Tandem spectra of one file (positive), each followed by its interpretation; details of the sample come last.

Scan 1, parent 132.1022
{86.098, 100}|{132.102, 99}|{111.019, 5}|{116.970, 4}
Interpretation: Composition C6H14NO2+; not identified further. A better scan would help confirm this. RT 667 s.

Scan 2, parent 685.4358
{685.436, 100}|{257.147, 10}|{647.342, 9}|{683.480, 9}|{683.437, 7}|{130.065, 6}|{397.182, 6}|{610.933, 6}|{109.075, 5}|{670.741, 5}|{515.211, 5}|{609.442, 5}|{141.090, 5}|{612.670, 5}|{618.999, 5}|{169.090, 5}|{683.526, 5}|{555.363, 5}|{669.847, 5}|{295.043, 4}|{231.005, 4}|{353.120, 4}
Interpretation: Best ion formula, uncertain: C42H63NaO4P+. This ion alone may not settle the call. RT 667 s.

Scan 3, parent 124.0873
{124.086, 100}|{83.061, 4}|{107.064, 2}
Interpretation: Best ion formula, uncertain: C6H10N3+. A better scan would help confirm this. Confidence 0.61. RT 668 s.
Assigned peaks: 83.061: C4H7N2+ loss of C2H3N; 124.086: precursor

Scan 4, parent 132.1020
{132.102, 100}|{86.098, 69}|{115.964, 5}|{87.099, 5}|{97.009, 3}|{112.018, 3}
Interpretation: Composition C6H14NO2+; not identified further. A better scan would help confirm this. RT 669 s.

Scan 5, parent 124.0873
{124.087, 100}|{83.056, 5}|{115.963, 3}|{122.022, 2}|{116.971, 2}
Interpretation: Best ion formula, uncertain: C6H10N3+. A better scan would help confirm this. RT 669 s.

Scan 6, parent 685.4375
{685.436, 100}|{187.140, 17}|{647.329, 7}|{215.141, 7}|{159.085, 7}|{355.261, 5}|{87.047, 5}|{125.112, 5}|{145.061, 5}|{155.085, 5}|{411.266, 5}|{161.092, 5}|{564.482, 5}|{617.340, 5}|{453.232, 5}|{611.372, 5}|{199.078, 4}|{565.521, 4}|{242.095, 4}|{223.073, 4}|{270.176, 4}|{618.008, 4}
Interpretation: Best ion formula, uncertain: C42H63NaO4P+. This ion alone may not settle the call. RT 669 s.

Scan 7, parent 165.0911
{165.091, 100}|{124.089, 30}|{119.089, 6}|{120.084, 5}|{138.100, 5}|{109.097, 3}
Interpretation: Likely formula C10H12O2 ([M+H]+, ion C10H13O2+). Confidence 0.88. RT 671 s.
Chance of each structure for C10H12O2 [M+H]+: 9,9-dimethyloxonin-2-one, CC1(C)C=CC=CC=CC(=O)O1 (12%); 2-phenylbutyric acid, CCC(C(=O)O)c1ccccc1 (4%); spiro[bicyclo[2.2.1]hept-2-ene-5,3'-oxolane]-2'-one, O=C1OCCC12CC1C=CC2C1 (4%); not listed (80%)

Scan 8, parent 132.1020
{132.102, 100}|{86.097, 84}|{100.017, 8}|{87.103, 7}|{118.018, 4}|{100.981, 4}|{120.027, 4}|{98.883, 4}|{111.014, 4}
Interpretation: Likely formula C6H13NO2 ([M+H]+, ion C6H14NO2+). Class: Carboxylic acids and derivatives. A better scan would help confirm this. Confidence 0.83. RT 674 s.
Chance of each structure for C6H13NO2 [M+H]+: Leucine, CC(C)CC(N)C(=O)O (17%); Isoleucine, CCC(C)C(N)C(=O)O (4%); not listed (79%)
Assigned peaks: 86.097: C5H12N+ loss of CH2O2; 132.102: precursor

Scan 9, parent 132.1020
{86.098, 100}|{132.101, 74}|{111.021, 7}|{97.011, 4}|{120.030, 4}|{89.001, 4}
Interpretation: Composition C6H14NO2+; not identified further. A better scan would help confirm this. RT 675 s.

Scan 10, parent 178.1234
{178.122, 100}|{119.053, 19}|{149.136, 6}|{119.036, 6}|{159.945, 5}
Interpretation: Composition C11H16NO+; not identified further. A better scan would help confirm this. RT 680 s.

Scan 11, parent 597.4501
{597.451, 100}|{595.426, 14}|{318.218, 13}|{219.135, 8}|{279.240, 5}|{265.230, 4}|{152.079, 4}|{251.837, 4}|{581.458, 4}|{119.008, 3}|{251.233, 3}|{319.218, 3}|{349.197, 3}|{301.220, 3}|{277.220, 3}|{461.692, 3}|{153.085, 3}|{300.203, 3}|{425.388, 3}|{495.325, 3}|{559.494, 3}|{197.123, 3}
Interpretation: Best ion formula, uncertain: C38H61O5+. A better scan would help confirm this. RT 682 s.

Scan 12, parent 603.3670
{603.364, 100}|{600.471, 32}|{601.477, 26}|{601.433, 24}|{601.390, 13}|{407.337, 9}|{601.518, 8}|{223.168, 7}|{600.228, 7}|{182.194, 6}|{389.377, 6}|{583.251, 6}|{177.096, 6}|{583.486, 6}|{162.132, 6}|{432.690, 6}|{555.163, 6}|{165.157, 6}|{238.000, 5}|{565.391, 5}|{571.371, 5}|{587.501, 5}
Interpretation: Unknown. RT 683 s.

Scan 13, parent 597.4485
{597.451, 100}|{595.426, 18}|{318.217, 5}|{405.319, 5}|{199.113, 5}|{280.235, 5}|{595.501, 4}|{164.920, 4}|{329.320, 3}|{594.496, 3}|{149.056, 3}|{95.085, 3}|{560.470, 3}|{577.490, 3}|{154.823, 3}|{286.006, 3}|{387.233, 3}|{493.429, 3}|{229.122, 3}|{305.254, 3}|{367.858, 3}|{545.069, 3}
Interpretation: Best ion formula, uncertain: C38H61O5+. A better scan would help confirm this. RT 684 s.

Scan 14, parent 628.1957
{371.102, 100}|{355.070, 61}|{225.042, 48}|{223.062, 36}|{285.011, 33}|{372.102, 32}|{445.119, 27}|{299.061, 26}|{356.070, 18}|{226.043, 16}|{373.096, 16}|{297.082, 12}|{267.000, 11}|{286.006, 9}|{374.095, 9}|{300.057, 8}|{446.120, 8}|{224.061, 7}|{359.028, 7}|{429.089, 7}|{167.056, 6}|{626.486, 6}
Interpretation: Likely siloxane background ion. Confidence 0.95. RT 685 s.

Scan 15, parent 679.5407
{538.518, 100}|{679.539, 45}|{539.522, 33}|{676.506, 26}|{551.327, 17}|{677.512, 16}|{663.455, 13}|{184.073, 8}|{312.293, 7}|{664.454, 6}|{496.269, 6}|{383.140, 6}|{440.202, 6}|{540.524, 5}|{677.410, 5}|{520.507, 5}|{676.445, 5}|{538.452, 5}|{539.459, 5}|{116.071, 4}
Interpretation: Composition C36H76N2O7P+; not identified further. A better scan would help confirm this. RT 686 s.

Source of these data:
Organism: Mus musculus
Mass spectrometer: maXis
Study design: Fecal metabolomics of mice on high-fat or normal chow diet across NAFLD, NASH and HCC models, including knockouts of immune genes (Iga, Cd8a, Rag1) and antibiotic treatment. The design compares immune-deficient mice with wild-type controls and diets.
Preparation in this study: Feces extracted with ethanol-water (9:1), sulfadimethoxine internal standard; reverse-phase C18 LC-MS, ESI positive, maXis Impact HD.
Extract: ethanol-water (9:1)
Genotype: Iga knockout
Method: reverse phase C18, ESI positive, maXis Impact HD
Health: T1d, NASH driven HCC, no IgA
Time: 6 months
Treatment: high-fat diet
Material: feces
Strain: C57Bl/6
Antibiotics: none
Data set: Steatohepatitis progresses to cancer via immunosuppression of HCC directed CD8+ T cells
